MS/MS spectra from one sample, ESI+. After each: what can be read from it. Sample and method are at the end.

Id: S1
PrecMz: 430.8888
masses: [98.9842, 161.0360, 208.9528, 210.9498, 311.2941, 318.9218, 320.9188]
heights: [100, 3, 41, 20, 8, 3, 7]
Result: Reads as inorganic or metal-containing ion. Confidence 0.80. Retention time: 28.8 min.

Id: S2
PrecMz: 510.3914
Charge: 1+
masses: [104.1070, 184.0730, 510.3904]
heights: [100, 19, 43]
ion: ["C5H14NO+", "C5H15NO4P+", "C26H57NO6P+ precursor"]
Result: Likely the lipid LPC O-18:0 (C26H56NO6P, [M+H]+). Confidence 0.81. Retention time: 28.7 min.

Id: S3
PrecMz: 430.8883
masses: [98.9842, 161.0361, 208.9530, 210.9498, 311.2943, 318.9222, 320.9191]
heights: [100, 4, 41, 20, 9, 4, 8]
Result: Reads as inorganic or metal-containing ion. Confidence 0.80. Retention time: 27.8 min.

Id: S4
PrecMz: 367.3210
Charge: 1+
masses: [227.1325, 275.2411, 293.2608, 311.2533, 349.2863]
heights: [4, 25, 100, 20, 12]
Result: Composition C23H43O3+; not identified further. A better scan would help confirm this. Much of the strong signal is not assigned to this ion. Retention time: 28.9 min.

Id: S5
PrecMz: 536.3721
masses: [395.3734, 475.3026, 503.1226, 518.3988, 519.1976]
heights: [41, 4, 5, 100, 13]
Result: Composition C27H55NO7P+; not identified further. A better scan would help confirm this. Much of the strong signal is not assigned to this ion. Retention time: 27.8 min.

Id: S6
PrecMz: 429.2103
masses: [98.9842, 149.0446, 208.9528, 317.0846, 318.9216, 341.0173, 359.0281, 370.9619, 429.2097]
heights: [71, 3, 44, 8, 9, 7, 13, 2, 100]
ion: [null, "C6H13S2+", null, "C12H22NaO4S2+", null, null, null, null, "C20H38NaO4S2+ precursor"]
Result: Likely formula C20H38O4S2 ([M+Na]+, ion C20H38NaO4S2+). This ion alone may not settle the call. Confidence 0.70. Retention time: 27.8 min.

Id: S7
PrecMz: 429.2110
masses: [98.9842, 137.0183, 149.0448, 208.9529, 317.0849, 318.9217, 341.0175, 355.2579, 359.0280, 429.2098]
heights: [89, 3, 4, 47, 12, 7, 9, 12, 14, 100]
ion: [null, null, "C6H13S2+", null, "C12H22NaO4S2+", null, null, null, null, "C20H38NaO4S2+ precursor"]
Result: Ion formula probably C20H38NaO4S2+. This ion alone may not settle the call. Confidence 0.67. Retention time: 28.9 min.

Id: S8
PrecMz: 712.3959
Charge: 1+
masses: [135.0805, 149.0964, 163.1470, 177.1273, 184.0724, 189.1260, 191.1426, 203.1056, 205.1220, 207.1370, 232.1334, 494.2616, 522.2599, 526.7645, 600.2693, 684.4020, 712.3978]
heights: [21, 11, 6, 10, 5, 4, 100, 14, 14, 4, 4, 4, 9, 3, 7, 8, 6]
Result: Fragments with one fitting formula: 149.0964 C10H13O+, 135.0805 C9H11O+. Retention time: 28.0 min.

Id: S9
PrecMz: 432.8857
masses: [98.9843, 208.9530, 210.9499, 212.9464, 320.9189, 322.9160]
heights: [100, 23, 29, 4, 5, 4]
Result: Reads as inorganic or metal-containing ion. Confidence 0.80. Retention time: 28.1 min.

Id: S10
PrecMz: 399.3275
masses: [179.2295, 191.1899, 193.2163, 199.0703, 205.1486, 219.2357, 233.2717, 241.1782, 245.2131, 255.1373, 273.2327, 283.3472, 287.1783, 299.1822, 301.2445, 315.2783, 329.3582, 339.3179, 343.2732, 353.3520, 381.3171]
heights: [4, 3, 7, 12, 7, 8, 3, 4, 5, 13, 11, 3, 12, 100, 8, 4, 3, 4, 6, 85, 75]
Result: Ion formula probably C27H43O2+. A better scan would help confirm this. Much of the strong signal is not assigned to this ion. Retention time: 27.2 min.

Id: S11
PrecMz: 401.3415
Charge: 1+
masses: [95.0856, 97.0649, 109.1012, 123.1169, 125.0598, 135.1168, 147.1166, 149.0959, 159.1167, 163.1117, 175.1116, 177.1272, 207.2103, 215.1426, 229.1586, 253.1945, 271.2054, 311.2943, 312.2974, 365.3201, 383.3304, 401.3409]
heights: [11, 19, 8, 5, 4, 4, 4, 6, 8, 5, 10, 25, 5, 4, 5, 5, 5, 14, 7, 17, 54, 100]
ion: ["C7H11+", "C6H9O+", "C8H13+", "C9H15+", "C7H9O2+", "C10H15+", "C11H15+", "C10H13O+", "C12H15+", "C11H15O+", "C12H15O+", "C12H17O+", "C15H27+", "C15H19O+", "C16H21O+", null, "C19H27O+", "C20H39O2+ (loss of C7H6)", null, "C27H41+ (loss of 2 H2O)", "C27H43O+ (loss of H2O)", "C27H45O2+ precursor"]
Result: Tentatively 7-alpha-hydroxy-4-cholesten-3-one, CC(C)CCCC(C)C1CCC2C3C(O)CC4=CC(=O)CCC4(C)C3CCC12C (C27H44O2, [M+H]+). Confidence 0.51. Retention time: 28.7 min.
Candidates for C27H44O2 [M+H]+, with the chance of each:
- 7-alpha-hydroxy-4-cholesten-3-one, CC(C)CCCC(C)C1CCC2C3C(O)CC4=CC(=O)CCC4(C)C3CCC12C, p=0.51
- CC(C)CCCC(C)C1CC(O)C2C3CC=C4CC(=O)CCC4(C)C3CCC12C, p=0.07
- CC(C)CCCC(C)C1CCC2C3CCC4=CC(=O)CCC4(C)C3C(O)CC12C, p=0.05
- CC(C)CCCC(C)C1CCC2C3CC(O)C4=CC(=O)CCC4(C)C3CCC12C, p=0.05
- alfacalcidol, C=C1C(=CC=C2CCCC3(C)C2CCC3C(C)CCCC(C)C)CC(O)CC1O, p=0.04
- not listed, p=0.28

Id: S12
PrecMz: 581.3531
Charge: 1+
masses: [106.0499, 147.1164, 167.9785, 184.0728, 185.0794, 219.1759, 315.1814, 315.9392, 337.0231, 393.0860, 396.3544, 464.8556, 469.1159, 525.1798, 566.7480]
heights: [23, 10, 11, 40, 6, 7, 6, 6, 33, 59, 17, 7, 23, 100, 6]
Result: Fragments with one fitting formula: 147.1164 C11H15+, 106.0499 C3H8NO3+. Retention time: 27.1 min.

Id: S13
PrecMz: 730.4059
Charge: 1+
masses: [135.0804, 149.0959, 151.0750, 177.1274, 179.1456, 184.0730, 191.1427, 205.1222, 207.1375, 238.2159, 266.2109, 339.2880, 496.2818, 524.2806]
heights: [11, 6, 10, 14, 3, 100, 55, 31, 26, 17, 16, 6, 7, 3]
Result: Fragments with one fitting formula: 149.0959 C10H13O+, 135.0804 C9H11O+. Retention time: 27.9 min.

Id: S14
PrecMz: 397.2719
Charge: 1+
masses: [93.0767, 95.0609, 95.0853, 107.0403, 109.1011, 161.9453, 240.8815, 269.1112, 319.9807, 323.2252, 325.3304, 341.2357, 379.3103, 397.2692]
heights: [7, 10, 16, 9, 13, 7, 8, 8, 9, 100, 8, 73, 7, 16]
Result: Fragments with one fitting formula: 109.1011 C8H13+, 95.0853 C7H11+, 95.0609 C5H7N2+. Retention time: 28.5 min.

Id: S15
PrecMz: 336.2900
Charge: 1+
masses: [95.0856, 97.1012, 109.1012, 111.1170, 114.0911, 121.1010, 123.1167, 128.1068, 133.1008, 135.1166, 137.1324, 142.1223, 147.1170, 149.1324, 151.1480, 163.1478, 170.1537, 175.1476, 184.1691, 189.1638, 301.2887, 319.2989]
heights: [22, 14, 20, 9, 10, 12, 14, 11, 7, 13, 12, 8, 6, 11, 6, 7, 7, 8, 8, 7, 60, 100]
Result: Composition C21H38NO2+; not identified further. Retention time: 29.2 min.

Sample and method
Source: Homo sapiens
Acquired on: LTQ Orbitrap Velos
Strain: Calu-3
Treatment: mock infection
Time: 36 h
Material: cultured lung cells, lipid extract
Method: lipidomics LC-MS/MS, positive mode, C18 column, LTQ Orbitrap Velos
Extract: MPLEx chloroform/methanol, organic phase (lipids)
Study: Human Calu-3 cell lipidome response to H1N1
Tags: omics, lipidomics, H7N9
Repository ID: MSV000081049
